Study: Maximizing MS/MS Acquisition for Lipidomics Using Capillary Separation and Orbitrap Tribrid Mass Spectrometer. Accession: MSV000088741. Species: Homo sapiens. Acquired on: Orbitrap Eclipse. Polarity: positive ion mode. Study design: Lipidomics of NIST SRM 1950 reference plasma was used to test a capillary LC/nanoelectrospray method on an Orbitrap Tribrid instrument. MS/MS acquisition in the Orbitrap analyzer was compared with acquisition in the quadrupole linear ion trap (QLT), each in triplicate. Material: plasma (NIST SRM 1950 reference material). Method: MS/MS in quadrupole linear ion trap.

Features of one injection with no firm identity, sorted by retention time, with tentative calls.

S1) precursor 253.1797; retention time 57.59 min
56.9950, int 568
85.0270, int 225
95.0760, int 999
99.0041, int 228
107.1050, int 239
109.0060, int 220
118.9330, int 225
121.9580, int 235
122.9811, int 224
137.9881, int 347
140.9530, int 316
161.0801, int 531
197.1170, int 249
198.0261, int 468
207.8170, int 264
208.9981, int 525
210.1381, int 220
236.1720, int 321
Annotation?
Tentative composition C15H25O3+. This scan alone may not settle the call. Much of the strong signal is not assigned to this ion.

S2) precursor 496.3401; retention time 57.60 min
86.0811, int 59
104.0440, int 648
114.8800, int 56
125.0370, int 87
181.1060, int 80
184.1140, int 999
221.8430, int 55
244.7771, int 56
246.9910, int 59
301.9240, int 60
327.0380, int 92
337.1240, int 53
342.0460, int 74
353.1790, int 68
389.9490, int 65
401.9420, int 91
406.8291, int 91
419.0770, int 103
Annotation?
Tentative composition C24H51NO7P+. This scan alone may not settle the call. Much of the strong signal is not assigned to this ion.

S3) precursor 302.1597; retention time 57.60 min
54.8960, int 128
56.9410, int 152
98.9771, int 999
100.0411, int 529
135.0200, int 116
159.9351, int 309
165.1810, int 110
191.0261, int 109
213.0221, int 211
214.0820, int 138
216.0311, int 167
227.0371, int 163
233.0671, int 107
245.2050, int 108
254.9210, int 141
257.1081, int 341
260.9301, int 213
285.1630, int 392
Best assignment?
Composition C14H24NO6+; not identified further. This scan alone may not settle the call. Much of the strong signal is not assigned to this ion.

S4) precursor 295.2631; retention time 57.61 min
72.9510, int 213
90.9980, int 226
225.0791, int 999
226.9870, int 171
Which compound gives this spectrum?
Reads as siloxane background ion. This scan alone may not settle the call.

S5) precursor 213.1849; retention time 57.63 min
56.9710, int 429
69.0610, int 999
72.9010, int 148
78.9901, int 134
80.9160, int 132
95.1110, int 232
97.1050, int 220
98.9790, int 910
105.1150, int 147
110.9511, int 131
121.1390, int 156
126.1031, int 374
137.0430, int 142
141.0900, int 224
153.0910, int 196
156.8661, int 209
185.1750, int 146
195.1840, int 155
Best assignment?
Tentative composition C13H25O2+. Much of the strong signal is not assigned to this ion.

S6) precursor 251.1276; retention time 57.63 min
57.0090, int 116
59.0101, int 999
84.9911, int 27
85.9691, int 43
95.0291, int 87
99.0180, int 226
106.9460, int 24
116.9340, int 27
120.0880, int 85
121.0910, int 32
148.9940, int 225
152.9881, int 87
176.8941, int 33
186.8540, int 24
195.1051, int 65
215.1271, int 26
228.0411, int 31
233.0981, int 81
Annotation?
Tentative composition C14H19O4+. This scan alone may not settle the call. Much of the strong signal is not assigned to this ion.

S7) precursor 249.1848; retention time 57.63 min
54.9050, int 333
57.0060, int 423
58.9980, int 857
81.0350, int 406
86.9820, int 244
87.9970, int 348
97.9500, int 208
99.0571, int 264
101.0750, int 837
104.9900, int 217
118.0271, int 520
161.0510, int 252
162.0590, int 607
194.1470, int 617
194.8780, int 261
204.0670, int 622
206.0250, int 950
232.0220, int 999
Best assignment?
Tentative composition C16H25O2+. This scan alone may not settle the call. Much of the strong signal is not assigned to this ion.

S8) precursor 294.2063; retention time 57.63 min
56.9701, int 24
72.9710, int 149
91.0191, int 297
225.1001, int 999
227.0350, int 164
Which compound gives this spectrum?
Tentative composition C17H28NO3+. Much of the strong signal is not assigned to this ion.

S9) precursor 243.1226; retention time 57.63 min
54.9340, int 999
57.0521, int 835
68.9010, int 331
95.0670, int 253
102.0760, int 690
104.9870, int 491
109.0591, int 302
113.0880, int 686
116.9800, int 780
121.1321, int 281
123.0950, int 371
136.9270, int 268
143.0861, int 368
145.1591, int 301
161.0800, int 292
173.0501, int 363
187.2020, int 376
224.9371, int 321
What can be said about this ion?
Tentative composition C12H19O5+. This ion alone may not settle the call. Much of the strong signal is not assigned to this ion.

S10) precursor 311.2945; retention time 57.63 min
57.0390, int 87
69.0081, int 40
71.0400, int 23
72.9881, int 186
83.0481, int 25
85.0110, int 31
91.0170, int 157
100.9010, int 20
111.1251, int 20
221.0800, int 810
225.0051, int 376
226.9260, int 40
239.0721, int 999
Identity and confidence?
Tentative composition C20H39O2+. Much of the strong signal is not assigned to this ion.

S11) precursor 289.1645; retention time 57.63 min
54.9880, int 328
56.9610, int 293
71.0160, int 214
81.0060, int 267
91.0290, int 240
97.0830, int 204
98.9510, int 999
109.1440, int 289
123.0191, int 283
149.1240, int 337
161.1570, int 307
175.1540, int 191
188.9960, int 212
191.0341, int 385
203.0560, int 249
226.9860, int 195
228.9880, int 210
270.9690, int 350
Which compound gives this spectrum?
No confident match or formula.

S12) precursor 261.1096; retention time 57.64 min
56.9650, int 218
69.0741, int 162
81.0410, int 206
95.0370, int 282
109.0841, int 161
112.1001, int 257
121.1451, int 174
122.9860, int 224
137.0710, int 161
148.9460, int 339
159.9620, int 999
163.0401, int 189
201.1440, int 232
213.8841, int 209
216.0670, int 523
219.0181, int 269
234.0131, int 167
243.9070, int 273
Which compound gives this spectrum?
Tentative composition C13H18NaO4+. This ion alone may not settle the call. Much of the strong signal is not assigned to this ion.

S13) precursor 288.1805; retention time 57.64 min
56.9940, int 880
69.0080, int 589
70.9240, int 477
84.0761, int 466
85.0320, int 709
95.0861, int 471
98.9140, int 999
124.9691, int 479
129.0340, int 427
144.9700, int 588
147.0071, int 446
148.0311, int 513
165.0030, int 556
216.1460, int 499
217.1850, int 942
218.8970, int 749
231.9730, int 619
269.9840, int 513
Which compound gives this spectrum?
No confident match or formula.

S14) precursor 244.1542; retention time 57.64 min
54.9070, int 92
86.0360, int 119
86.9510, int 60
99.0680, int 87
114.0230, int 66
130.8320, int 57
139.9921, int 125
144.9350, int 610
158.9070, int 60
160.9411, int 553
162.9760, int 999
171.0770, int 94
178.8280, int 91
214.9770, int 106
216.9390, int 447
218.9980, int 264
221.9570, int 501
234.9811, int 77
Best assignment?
Tentative composition C12H22NO4+. Much of the strong signal is not assigned to this ion.

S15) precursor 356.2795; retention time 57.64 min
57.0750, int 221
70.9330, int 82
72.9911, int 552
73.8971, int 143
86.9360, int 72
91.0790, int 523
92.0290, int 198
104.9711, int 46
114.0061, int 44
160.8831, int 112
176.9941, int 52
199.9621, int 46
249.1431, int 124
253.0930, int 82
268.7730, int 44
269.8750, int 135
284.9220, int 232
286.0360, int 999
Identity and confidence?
Tentative composition C20H38NO4+. Much of the strong signal is not assigned to this ion.

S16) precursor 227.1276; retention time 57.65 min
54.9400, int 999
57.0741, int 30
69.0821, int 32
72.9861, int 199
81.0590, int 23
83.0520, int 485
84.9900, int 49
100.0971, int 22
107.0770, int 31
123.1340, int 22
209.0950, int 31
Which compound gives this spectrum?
Composition C12H19O4+; not identified further. This scan alone may not settle the call. Much of the strong signal is not assigned to this ion.

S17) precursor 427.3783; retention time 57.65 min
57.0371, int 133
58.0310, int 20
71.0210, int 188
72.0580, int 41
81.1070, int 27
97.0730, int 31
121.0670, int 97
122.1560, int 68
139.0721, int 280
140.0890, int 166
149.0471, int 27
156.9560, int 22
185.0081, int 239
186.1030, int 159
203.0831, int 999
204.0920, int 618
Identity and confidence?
Composition C26H51O4+; not identified further. This scan alone may not settle the call. Much of the strong signal is not assigned to this ion.

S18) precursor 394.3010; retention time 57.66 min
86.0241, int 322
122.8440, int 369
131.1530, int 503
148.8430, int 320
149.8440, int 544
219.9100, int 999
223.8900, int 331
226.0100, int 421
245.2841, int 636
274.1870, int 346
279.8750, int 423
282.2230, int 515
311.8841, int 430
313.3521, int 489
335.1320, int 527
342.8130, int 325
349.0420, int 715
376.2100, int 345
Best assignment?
Not annotated.

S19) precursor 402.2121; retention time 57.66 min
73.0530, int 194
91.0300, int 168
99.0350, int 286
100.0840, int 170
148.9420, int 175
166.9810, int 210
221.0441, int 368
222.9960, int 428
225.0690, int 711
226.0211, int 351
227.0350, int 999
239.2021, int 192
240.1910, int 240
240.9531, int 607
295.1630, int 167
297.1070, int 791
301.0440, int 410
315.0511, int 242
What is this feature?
Reads as siloxane background ion. This scan alone may not settle the call.

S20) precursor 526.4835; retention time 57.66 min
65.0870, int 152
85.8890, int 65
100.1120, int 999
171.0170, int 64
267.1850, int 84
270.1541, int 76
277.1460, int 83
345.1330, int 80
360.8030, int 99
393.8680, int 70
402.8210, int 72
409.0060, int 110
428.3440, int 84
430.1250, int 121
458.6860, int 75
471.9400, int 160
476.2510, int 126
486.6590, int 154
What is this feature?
Tentative composition C32H64NO4+.
Peak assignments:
- 100.1120 C6H14N+

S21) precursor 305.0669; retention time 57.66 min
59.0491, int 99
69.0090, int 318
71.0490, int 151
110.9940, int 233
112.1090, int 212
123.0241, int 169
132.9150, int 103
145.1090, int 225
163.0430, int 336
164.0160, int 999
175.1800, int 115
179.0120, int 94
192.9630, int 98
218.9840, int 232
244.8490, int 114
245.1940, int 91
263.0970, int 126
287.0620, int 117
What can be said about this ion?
No annotation.

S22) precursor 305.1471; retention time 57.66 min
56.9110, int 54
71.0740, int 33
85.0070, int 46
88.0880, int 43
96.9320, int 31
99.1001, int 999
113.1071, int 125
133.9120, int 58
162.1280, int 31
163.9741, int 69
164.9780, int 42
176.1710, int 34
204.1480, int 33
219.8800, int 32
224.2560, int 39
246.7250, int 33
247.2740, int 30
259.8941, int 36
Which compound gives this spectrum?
Tentative composition C14H22N2NaO4+. This ion alone may not settle the call. Much of the strong signal is not assigned to this ion.

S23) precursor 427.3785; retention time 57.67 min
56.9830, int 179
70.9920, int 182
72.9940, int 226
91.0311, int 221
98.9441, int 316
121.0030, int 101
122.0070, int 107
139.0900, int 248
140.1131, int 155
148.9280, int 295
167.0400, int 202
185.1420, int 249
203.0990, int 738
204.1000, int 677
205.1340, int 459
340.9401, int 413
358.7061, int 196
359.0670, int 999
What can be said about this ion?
Composition C26H51O4+; not identified further. This scan alone may not settle the call. Much of the strong signal is not assigned to this ion.

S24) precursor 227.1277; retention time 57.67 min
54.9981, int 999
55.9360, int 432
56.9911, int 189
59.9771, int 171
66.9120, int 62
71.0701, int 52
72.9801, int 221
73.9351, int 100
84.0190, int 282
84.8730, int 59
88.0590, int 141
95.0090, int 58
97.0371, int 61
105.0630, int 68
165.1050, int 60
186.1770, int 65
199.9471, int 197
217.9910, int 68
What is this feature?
Composition C12H19O4+; not identified further. This scan alone may not settle the call. Much of the strong signal is not assigned to this ion.

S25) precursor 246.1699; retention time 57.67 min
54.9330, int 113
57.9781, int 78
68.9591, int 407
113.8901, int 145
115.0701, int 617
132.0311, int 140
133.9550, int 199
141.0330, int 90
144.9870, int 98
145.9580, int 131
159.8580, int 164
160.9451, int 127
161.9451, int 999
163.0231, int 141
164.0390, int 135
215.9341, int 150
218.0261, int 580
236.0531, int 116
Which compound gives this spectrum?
Tentative composition C12H24NO4+. Much of the strong signal is not assigned to this ion.
